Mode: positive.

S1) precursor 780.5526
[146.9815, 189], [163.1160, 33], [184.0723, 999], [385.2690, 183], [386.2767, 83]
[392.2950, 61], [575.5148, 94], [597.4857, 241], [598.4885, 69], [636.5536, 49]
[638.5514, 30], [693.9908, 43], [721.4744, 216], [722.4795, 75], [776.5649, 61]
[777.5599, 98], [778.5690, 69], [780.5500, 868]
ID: Tentatively the lipid PC 36:5 (C44H78NO8P, [M+H]+). (p = 0.54). Elutes at 543 s.
Assigned peaks: 780.5500: precursor; 636.5536: C39H74NO5+ (C5H5O3P lost); 575.5148: C34H72O4P+; 392.2950: C27H38NO+; 385.2690: C18H42O6P+; 184.0723: C5H15NO4P+

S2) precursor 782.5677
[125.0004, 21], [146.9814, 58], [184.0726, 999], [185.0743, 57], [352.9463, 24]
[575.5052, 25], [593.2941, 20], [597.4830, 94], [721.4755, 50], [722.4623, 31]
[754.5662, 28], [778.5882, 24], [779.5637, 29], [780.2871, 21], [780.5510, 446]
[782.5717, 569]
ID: Ion formula probably C44H81NO8P+. (p = 0.70). Elutes at 547 s.
Assigned peaks: 782.5717: precursor; 597.4830: C32H70O7P+ (C12H11NO lost); 184.0726: C5H15NO4P+

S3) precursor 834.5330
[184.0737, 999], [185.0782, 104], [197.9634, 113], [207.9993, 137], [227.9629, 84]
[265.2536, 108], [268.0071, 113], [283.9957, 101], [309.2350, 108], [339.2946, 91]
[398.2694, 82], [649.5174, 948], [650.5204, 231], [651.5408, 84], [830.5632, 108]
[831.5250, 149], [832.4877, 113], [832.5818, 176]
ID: Unknown. Elutes at 547 s.

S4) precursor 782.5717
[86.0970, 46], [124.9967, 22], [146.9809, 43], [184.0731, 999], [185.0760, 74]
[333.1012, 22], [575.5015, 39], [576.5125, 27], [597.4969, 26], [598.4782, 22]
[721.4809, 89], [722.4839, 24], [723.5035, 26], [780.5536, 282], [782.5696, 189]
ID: Ion formula probably C44H81NO8P+. Likely class: Glycerophospholipids. (p = 0.70). Elutes at 548 s.
Assigned peaks: 782.5696: precursor; 184.0731: C5H15NO4P+; 86.0970: C5H12N+

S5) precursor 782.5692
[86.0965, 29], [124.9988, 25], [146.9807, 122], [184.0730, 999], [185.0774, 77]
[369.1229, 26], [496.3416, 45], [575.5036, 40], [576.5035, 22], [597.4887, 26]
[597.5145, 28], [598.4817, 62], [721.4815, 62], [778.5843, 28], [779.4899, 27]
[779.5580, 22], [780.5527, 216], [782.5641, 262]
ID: Ion formula probably C44H81NO8P+. (p = 0.70). Elutes at 552 s.
Assigned peaks: 782.5641: precursor; 575.5036: C37H67O4+; 184.0730: C5H15NO4P+

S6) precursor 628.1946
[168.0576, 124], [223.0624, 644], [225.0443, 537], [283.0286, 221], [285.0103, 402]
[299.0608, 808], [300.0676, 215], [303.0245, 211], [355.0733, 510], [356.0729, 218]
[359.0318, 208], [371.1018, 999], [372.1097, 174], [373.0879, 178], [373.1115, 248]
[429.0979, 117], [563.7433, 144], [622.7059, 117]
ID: Likely siloxane background ion. This scan alone may not settle the call. (p = 0.93). Elutes at 557 s.

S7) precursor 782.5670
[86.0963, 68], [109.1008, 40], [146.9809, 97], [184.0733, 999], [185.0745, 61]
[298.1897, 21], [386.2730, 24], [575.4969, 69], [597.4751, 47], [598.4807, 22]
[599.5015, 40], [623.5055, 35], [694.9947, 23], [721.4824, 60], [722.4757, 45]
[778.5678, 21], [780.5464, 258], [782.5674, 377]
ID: Ion formula probably C44H81NO8P+. Likely class: Glycerophospholipids. (p = 0.70). Elutes at 557 s.
Assigned peaks: 782.5674: precursor; 599.5015: C39H67O4+ (C5H14NO4P lost); 184.0733: C5H15NO4P+; 86.0963: C5H12N+

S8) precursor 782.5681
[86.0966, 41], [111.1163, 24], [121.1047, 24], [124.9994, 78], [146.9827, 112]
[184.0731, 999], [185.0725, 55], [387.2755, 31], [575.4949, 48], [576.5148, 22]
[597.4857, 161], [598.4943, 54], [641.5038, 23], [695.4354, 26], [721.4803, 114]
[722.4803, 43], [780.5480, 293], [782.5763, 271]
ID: Ion formula probably C44H81NO8P+. Likely class: Glycerophospholipids. (p = 0.70). Elutes at 559 s.
Assigned peaks: 782.5763: precursor; 598.4943: C35H69NO4P+ (C9H12O4 lost); 184.0731: C5H15NO4P+; 124.9994: C2H6O4P+; 86.0966: C5H12N+

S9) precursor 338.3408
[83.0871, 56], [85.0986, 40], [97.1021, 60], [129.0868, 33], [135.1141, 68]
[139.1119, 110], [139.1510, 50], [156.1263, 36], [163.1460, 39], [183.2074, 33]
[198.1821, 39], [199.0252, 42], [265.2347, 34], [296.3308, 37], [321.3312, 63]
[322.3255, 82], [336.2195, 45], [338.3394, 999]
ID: Ion formula C22H44NO+; adduct and structure open. This scan alone may not settle the call. Elutes at 561 s.

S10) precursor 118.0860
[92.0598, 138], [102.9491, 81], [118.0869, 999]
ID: Ion formula C5H12NO2+; adduct and structure open. This scan alone may not settle the call. Elutes at 562 s.

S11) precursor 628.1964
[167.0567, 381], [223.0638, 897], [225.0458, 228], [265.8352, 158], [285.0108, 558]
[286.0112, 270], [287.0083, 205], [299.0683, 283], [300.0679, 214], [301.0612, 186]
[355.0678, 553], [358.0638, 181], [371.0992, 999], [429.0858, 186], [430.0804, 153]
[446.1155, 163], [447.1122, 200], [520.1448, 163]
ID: Likely siloxane background ion. This scan alone may not settle the call. (p = 0.93). Elutes at 562 s.

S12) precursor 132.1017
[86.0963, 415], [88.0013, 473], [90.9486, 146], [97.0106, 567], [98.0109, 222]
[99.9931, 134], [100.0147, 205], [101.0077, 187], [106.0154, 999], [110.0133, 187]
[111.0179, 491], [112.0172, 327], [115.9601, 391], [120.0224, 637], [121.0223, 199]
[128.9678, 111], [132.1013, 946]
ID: C6H14NO2+; most likely C6H13NO2 as [M+H]+. No structure assigned. Much of the strong signal is not assigned to this ion. Elutes at 563 s.

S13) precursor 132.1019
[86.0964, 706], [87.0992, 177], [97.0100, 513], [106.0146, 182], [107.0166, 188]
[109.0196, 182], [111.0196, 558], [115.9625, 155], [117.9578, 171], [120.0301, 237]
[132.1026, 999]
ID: C6H14NO2+; most likely C6H13NO2 as [M+H]+. No structure assigned. Much of the strong signal is not assigned to this ion. Elutes at 564 s.

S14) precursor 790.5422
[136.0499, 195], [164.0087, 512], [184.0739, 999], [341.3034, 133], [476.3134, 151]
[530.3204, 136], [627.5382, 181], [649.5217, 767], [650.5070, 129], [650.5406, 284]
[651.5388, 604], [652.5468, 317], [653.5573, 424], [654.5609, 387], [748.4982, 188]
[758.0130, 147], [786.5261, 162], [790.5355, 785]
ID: Neutral losses: C2H8NO4P to 649.5217. Elutes at 564 s.

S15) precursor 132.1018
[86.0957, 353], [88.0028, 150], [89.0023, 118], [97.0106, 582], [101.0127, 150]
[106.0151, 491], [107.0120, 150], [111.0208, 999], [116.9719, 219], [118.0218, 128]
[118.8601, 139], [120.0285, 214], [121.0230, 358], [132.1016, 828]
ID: C6H14NO2+; most likely C6H13NO2 as [M+H]+. No structure assigned. Much of the strong signal is not assigned to this ion. Elutes at 565 s.

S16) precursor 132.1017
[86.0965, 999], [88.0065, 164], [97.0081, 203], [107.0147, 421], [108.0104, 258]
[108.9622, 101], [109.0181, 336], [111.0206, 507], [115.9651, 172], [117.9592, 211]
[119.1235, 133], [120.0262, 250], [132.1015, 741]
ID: [M+H]+ of C6H13NO2; a weak lead is Leucine, CC(C)CC(N)C(=O)O or something close to it. Much of the strong signal is not assigned to this ion. Elutes at 568 s.

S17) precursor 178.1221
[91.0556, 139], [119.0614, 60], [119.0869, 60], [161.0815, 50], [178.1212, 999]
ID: Ion formula C11H16NO+; adduct and structure open. This scan alone may not settle the call. Elutes at 571 s.

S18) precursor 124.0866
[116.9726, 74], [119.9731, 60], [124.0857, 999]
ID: Ion formula probably C6H10N3+. This scan alone may not settle the call. Elutes at 571 s.

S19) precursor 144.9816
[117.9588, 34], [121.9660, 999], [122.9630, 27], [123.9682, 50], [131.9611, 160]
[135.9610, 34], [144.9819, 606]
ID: Likely inorganic or metal-containing ion. (p = 0.80). Elutes at 572 s.

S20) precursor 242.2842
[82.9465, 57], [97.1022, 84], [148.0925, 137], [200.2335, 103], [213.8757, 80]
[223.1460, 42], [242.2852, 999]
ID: Ion formula C16H36N+; adduct and structure open. Elutes at 574 s.

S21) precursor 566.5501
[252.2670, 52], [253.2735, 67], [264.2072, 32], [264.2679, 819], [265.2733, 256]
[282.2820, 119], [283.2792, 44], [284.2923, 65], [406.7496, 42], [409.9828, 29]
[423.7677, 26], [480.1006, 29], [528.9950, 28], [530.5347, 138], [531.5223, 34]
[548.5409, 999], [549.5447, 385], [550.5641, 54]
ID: Ranked ion formulas (unconfirmed): C36H72NO3+, score 0.91. If right, neutral C36H71NO3, [M+H]+. If C36H72NO3+: peaks explained: 548.5409 C36H70NO2+, 264.2679 C18H34N+. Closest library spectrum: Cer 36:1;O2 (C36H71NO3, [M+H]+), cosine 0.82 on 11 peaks; too weak to name it. Elutes at 575 s.

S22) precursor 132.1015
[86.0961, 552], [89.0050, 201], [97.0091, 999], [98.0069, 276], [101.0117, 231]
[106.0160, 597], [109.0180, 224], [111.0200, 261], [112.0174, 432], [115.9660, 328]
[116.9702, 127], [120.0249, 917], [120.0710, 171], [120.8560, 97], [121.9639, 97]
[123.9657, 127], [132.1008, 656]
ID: Ion formula C6H14NO2+; adduct and structure open. Much of the strong signal is not assigned to this ion. Elutes at 578 s.

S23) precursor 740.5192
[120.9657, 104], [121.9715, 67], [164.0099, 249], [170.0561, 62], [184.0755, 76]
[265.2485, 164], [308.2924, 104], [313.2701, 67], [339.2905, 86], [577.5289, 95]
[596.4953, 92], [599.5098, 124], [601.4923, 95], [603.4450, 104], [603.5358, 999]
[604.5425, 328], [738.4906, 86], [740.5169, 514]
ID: Probably PE 36:4, C41H74NO8P, as [M+H]+. (p = 0.74). Elutes at 581 s.
Assigned peaks: 740.5169: precursor; 603.5358: C39H71O4+ (C2H4NO4P lost); 601.4923: C35H70O5P+ (C6H5NO3 lost); 184.0755: C12H10NO+; 164.0099: C4H7NO4P+

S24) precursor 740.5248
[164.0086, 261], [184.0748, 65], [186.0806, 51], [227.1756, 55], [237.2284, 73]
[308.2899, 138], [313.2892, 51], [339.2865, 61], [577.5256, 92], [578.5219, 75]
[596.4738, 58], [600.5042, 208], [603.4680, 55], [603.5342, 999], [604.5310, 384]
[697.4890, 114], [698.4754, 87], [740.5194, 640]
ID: Ion formula probably C41H75NO8P+. (p = 0.55). Elutes at 582 s.
Assigned peaks: 740.5194: precursor; 698.4754: C38H69NO8P+ (C3H6 lost); 604.5310: C38H70NO4+ (C3H5O4P lost); 603.5342: C39H71O4+ (C2H4NO4P lost); 313.2892: C23H37+; 184.0748: C12H10NO+

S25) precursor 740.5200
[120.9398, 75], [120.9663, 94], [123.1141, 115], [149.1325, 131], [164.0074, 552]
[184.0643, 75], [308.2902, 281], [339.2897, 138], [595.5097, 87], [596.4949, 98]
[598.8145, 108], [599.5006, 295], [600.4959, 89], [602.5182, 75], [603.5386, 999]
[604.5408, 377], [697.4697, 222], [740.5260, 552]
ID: Neutral losses: C2H8NO4P to 599.5006. By mass alone: 149.1325 C11H17+. Elutes at 583 s.

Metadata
MS platform: maXis
Run type: pooled QC
Project: CalTech murine model autism study
Keywords: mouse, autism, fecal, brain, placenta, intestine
